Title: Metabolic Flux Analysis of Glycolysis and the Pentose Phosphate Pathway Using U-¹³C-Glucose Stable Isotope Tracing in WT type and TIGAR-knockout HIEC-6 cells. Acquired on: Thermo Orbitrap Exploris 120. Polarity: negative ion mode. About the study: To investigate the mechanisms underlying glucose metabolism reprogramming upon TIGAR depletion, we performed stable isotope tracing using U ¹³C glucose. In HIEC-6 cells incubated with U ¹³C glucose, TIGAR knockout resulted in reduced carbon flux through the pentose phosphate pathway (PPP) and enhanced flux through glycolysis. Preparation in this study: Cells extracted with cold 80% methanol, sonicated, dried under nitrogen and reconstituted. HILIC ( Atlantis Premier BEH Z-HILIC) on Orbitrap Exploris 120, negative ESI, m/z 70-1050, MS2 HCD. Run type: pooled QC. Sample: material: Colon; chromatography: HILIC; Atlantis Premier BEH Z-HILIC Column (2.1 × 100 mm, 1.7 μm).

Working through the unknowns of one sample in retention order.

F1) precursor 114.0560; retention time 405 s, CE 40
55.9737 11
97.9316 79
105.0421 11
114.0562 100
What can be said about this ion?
Ion formula probably C5H8NO2-.

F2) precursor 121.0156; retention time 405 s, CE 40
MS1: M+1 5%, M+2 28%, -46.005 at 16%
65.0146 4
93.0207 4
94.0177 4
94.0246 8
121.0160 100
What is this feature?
Ion formula probably C4HN4O-.

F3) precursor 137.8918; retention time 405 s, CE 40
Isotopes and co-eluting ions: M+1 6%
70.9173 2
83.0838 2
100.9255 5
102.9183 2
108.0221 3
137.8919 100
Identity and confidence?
Likely inorganic or metal-containing ion.

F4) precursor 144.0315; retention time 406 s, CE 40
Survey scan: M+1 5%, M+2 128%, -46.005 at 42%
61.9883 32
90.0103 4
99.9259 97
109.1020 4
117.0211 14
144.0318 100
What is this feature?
Ion formula probably C6H2N5-.

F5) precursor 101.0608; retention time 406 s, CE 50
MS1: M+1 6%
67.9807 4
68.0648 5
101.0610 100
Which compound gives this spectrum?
Composition C5H9O2-; not identified further. A better scan would help confirm this.

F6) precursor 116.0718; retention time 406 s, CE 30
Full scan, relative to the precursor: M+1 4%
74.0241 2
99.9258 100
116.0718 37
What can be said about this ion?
Composition C5H10NO2-; not identified further. A better scan would help confirm this. Some main peaks are unassigned, so the spectrum may be mixed.

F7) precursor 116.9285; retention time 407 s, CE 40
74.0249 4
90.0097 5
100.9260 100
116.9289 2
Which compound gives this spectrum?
Likely inorganic or metal-containing ion.

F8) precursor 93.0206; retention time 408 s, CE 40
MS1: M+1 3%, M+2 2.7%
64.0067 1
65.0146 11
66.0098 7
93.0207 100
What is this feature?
Ion C3HN4-, likely [M-H]- of C3H2N4; structure open.

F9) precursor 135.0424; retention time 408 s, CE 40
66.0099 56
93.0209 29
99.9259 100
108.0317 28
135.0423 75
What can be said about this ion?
Ion C4H3N6-, likely [M-H]- of C4H4N6; structure open. The spectrum may be mixed.
Chance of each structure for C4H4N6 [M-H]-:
- [1,2,4]triazolo[1,5-a][1,3,5]triazin-7-amine, Nc1ncnc2ncnn12 (0.05)
- 4,6-diamino-1,3,5-triazine-2-carbonitrile, N#Cc1nc(N)nc(N)n1 (0.05)
- N=c1nc2nc[nH]nc-2[nH]1 (in silico) (0.03)
- none of these (0.87)

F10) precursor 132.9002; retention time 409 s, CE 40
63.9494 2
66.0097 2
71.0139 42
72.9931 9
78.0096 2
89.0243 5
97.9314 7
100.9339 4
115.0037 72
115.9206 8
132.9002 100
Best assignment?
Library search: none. No confident formula. The spectrum may be mixed.

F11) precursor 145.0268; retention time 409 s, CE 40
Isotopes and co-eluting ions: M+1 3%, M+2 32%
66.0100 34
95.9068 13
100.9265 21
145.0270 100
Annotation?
Composition C5HN6-; not identified further. A better scan would help confirm this.

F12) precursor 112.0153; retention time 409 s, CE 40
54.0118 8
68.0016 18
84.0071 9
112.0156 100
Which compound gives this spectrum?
Ion C3H2N3O2-, likely [M-H]- of C3H3N3O2; structure open. The spectrum may be mixed.
Chance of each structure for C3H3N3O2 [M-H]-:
- Nitroimidazole, O=[N+]([O-])c1ncc[nH]1 (0.34)
- none of these (0.66)
Annotated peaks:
- 68.0016: C2N2O-•
- 112.0156: C3H2N3O2- (precursor)

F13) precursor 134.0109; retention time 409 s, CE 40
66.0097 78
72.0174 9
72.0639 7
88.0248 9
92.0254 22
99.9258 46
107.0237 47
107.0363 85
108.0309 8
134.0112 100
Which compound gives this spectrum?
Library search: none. No confident formula. The spectrum may be mixed.

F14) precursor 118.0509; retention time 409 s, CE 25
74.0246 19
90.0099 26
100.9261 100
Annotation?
Composition C4H8NO3-; not identified further. The spectrum may be mixed.

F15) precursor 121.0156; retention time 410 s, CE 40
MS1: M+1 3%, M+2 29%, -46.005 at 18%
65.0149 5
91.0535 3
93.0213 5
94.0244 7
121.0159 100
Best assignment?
Ion formula probably C4HN4O-.

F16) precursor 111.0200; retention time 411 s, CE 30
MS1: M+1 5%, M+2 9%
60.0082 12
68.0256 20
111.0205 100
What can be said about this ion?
Composition C4H3N2O2-; not identified further. A better scan would help confirm this.

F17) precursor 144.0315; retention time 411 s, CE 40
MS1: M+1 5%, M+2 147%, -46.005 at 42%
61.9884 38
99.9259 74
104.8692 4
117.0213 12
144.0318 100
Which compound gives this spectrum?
Ion formula probably C6H2N5-.

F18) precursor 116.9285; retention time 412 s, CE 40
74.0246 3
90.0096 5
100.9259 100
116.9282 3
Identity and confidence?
Likely inorganic or metal-containing ion.

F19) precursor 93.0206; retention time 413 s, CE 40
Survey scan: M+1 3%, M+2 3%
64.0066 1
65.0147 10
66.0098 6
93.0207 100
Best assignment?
Ion C3HN4-, likely [M-H]- of C3H2N4; structure open.

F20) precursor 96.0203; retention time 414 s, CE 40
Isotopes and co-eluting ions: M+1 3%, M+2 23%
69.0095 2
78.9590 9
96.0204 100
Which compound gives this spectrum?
Ion C3H2N3O-, likely [M-H]- of C3H3N3O; structure open.

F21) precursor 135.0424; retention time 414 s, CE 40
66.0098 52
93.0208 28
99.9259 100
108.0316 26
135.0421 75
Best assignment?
Ion C4H3N6-, likely [M-H]- of C4H4N6; structure open. The spectrum may be mixed.
Chance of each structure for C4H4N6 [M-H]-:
- [1,2,4]triazolo[1,5-a][1,3,5]triazin-7-amine, Nc1ncnc2ncnn12 (0.05)
- 4,6-diamino-1,3,5-triazine-2-carbonitrile, N#Cc1nc(N)nc(N)n1 (0.05)
- N=c1nc2nc[nH]nc-2[nH]1 (in silico) (0.03)
- none of these (0.87)

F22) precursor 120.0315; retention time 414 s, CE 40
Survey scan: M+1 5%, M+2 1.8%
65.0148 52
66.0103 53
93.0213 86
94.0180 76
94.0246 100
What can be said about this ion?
Ion C4H2N5-, likely [M-H]- of C4H3N5; structure open.
Annotated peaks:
- 65.0148: C3HN2- (loss of CHN3)

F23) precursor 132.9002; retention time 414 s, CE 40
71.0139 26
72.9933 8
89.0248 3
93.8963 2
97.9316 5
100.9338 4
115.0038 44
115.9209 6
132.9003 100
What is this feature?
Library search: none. No confident formula. The spectrum may be mixed.

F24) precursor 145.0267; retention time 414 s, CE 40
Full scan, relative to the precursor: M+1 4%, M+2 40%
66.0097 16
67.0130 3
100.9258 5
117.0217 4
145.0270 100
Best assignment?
Ion formula probably C5HN6-.

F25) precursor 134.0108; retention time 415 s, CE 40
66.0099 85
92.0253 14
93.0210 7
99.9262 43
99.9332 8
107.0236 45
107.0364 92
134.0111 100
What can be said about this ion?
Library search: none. No confident formula. The spectrum may be mixed.
